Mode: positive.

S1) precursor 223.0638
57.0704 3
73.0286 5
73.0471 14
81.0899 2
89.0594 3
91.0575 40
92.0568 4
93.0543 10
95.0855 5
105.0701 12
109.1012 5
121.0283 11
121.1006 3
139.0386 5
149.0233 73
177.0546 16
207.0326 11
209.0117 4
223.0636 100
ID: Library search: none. No confident formula. RT = 0.1 min

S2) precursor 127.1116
55.0548 6 C4H7+
57.0340 12 C3H5O+
57.0703 9 C4H9+
67.0546 34 C5H7+
69.0702 25 C5H9+
71.0494 17 C4H7O+
79.0544 8 C6H7+
81.0700 35 C6H9+
83.0492 5 C5H7O+
83.0857 8 C6H11+
84.0557 55
85.0595 3
85.0650 17 C5H9O+
99.0444 4
99.0804 4
109.0284 4
109.0649 12
109.1012 100 C8H13+
110.1047 5
127.1117 7 C8H15O+ precursor
ID: C8H15O+; most likely C8H14O as [M+H]+. No structure assigned. RT = 0.1 min

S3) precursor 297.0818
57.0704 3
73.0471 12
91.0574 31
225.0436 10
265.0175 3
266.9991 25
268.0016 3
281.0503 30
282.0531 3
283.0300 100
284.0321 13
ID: Likely iron adduct ion: FeC10H25O4S+. RT = 0.1 min

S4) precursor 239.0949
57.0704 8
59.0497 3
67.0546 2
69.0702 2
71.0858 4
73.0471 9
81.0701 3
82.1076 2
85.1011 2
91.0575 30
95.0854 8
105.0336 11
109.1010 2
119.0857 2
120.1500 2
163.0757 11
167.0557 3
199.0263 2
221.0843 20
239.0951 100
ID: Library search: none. Formula candidates: C9H19O5S+ 0.80. If right, neutral C9H18O5S, [M+H]+. Assuming C9H19O5S+: assigned ions: 221.0843 C9H17O4S+, 119.0857 C9H11+, 109.1010 C8H13+, 105.0336 C7H5O+, 95.0854 C7H11+, 91.0575 C4H11S+, 85.1011 C6H13+, 81.0701 C6H9+, 71.0858 C5H11+, 69.0702 C5H9+, 67.0546 C5H7+, 59.0497 C3H7O+, 57.0704 C4H9+. Losses from the precursor: H2O to 221.0843. RT = 0.1 min

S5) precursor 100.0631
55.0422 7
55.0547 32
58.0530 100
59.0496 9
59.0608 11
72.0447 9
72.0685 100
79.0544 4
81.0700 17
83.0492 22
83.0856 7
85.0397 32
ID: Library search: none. No confident formula. Losses from the precursor: CO to 72.0685, C2H2O to 58.0530. RT = 0.1 min

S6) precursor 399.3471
55.0548 8 C4H7+
57.0704 48 C4H9+
71.0859 100 C5H11+
83.0494 5 C5H7O+
85.1013 57 C6H13+
101.0598 70 C5H9O2+
111.0440 61 C6H7O2+
129.0545 87 C6H9O3+
147.0654 75 C6H11O4+
255.1954 19 C15H27O3+
277.1690 5
ID: C24H47O4+; most likely C24H46O4 as [M+H]+. No structure assigned. Likely class: Fatty Acyls. RT = 0.1 min.
Ranked candidates for C24H46O4 [M+H]+: bis(7-methyloctyl) hexanedioate, CC(C)CCCCCCOC(=O)CCCCC(=O)OCCCCCCC(C)C: 0.16; dinonyl hexanedioate, CCCCCCCCCOC(=O)CCCCC(=O)OCCCCCCCCC: 0.03; none of these: 0.81

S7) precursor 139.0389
55.0547 11 C4H7+
65.0389 10 C5H5+
67.0544 6 C5H7+
68.9973 6 C3HO2+
69.0702 14
79.0543 7
81.0211 5
81.0701 11
83.0493 18 C5H7O+
83.0857 7
93.0700 21
95.0493 15 C6H7O+
95.0857 11
97.0649 13
97.1013 3
111.0441 31 C6H7O2+
111.0803 7
121.0285 100 C7H5O2+
121.0646 8
121.1011 11
122.0319 6
139.0393 24 C7H7O3+ precursor
ID: C7H7O3+; most likely C7H6O3 as [M+H]+. No structure assigned. RT = 0.1 min.
Ranked candidates for C7H6O3 [M+H]+: 3-(furan-2-yl)prop-2-enoic acid, O=C(O)C=Cc1ccco1: 0.13; 5-(2-oxopropylidene)furan-2-one, CC(=O)C=C1C=CC(=O)O1: 0.05; none of these: 0.82

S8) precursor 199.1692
55.0548 20 C4H7+
57.0704 16 C4H9+
69.0702 100 C5H9+
71.0495 10 C4H7O+
74.0967 50
81.0702 9 C6H9+
83.0857 25 C6H11+
85.1011 4 C6H13+
93.0698 10 C7H9+
95.0489 3
95.0856 4
97.0652 5 C6H9O+
97.1010 19 C7H13+
100.0756 12
107.0857 5 C8H11+
109.1014 4
111.0804 4
111.1169 52 C8H15+
121.1008 9 C9H13+
163.1484 5 C12H19+
ID: C12H23O2+; most likely C12H22O2 as [M+H]+. No structure assigned. RT = 0.1 min

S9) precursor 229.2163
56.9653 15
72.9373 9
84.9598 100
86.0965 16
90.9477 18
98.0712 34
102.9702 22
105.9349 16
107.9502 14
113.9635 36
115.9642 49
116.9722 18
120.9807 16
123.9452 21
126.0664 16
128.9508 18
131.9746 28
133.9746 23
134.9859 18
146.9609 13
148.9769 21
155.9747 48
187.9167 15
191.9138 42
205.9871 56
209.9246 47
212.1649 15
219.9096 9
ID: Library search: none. No confident formula. RT = 0.1 min

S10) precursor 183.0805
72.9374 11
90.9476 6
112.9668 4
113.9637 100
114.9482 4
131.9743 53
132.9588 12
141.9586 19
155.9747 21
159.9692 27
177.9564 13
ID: Tentative composition C13H11O+. The call may need more than this one scan. Some main peaks are unassigned, so the spectrum may be mixed. RT = 0.1 min

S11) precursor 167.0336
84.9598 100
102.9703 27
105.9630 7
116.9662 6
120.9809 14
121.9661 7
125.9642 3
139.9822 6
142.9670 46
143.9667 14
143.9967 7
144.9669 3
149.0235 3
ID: Likely inorganic or metal-containing ion. Possibly formed in the source. RT = 0.2 min

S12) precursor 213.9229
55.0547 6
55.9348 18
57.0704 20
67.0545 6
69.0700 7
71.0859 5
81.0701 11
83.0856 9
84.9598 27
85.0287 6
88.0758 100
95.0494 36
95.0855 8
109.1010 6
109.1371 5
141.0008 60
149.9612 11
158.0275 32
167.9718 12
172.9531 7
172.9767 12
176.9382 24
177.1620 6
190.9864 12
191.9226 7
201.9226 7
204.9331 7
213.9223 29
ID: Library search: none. No confident formula. RT = 0.2 min

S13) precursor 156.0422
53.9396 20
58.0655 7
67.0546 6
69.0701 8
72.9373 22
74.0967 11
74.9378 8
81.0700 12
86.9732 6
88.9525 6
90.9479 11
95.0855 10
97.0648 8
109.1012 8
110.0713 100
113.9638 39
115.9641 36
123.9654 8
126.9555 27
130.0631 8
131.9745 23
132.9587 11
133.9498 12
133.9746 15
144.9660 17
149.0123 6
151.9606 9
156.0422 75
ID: Tentative composition C3H11NO4P+. The call may need more than this one scan. Some main peaks are unassigned, so the spectrum may be mixed. RT = 0.3 min

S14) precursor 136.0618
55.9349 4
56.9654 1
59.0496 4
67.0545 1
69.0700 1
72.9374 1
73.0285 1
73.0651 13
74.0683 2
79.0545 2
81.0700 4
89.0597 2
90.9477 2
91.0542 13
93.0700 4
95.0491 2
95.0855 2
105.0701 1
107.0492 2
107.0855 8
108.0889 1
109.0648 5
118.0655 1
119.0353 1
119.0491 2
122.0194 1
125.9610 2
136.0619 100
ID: Tentative composition C5H6N5+. RT = 0.3 min

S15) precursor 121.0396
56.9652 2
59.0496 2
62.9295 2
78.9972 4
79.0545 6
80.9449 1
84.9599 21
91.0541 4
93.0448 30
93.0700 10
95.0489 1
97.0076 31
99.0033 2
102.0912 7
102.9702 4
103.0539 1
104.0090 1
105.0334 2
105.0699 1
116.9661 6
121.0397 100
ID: Composition C6H5N2O+; not identified further. RT = 0.3 min

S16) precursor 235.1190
57.0704 7 C4H9+
68.9433 2
70.0654 3 C4H8N+ pyrrolinium (proline/pyrrolidine immonium)
84.9597 3
88.0213 2
95.0851 4 C7H11+
101.0600 3 C5H9O2+
110.0715 16 C5H8N3+ histidine immonium
111.0438 3 C6H7O2+
113.9636 5
129.0662 2 C5H9N2O2+
131.9747 3
135.8336 2
155.0703 5
162.1027 5 C9H12N3+
166.0618 3 C7H8N3O2+
173.0811 9
174.0837 2
177.0547 2
179.1069 10
181.9659 2
193.9308 5
199.0969 2 C11H11N4+
207.1244 3 C10H15N4O+
211.9421 3
217.1071 24 C11H13N4O+
218.1114 3
235.1188 100 C11H15N4O2+ precursor
ID: [M+H]+ of C11H14N4O2, probably Cyclo(his-pro), O=C1C(Cc2cnc[nH]2)N=C(O)C2CCCN12. RT = 0.3 min.
Ranked candidates for C11H14N4O2 [M+H]+: Cyclo(his-pro), O=C1C(Cc2cnc[nH]2)N=C(O)C2CCCN12: 0.71; none of these: 0.29

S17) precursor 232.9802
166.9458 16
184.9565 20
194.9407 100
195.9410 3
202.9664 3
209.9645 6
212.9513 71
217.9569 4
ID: Likely inorganic or metal-containing ion. RT = 0.4 min

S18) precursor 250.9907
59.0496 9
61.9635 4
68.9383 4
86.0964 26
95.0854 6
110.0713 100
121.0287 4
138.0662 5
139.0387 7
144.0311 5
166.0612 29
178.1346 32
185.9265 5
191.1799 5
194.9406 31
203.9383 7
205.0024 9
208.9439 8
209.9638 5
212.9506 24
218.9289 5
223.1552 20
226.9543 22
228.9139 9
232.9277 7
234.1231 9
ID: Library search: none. No confident formula. RT = 0.4 min

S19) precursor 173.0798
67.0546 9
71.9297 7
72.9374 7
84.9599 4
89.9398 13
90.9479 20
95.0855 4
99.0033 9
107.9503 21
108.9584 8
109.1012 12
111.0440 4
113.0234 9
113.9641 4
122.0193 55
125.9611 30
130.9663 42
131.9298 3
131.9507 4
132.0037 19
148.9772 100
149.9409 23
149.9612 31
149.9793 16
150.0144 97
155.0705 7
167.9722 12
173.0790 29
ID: Likely inorganic or metal-containing ion. A better scan would help confirm this. RT = 0.4 min

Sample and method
MS platform: Q Exactive
Run type: blank
Method: C18 RP UHPLC positive, Q Exactive
Data set: Neurogerm Core buffer-stored samples.
